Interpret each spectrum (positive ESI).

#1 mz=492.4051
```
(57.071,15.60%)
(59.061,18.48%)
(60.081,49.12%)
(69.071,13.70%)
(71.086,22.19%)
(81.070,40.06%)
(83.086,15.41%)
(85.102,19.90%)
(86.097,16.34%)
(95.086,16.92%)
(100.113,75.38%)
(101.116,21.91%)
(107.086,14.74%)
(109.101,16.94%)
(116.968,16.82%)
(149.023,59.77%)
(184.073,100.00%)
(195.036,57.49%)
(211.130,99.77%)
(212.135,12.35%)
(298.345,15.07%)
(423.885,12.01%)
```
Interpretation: Fragments with one fitting formula: 109.101 C8H13+, 107.086 C8H11+, 100.113 C6H14N+, 95.086 C7H11+, 86.097 C5H12N+, 85.102 C6H13+, 83.086 C6H11+, 81.070 C6H9+, 71.086 C5H11+, 69.071 C5H9+, 60.081 C3H10N+, 59.061 C2H7N2+. No confident formula. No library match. Retention time: 6.8 min.

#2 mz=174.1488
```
(58.066,10.46%) C3H8N+
(88.022,35.86%)
(98.097,100.00%) C6H12N+ loss of C3H8O2
(114.953,9.05%)
(116.968,3.19%)
(130.032,35.99%)
(156.138,99.22%) C9H18NO+ loss of H2O
```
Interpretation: The ion is C9H20NO2+. Retention time: 6.8 min.
Ranked candidates for C9H21NO3 [M+H-H2O]+: Triisopropanolamine, CC(O)CN(CC(C)O)CC(C)O (0.30) | other (0.70)

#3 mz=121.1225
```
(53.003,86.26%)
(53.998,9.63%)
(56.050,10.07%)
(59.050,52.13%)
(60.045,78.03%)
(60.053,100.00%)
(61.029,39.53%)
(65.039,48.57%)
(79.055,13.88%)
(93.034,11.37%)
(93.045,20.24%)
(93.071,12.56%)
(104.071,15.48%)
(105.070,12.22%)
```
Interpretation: No confident formula. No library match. Retention time: 6.8 min.

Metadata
Species: Homo sapiens
Mass spectrometer: Q-Exactive MS
Study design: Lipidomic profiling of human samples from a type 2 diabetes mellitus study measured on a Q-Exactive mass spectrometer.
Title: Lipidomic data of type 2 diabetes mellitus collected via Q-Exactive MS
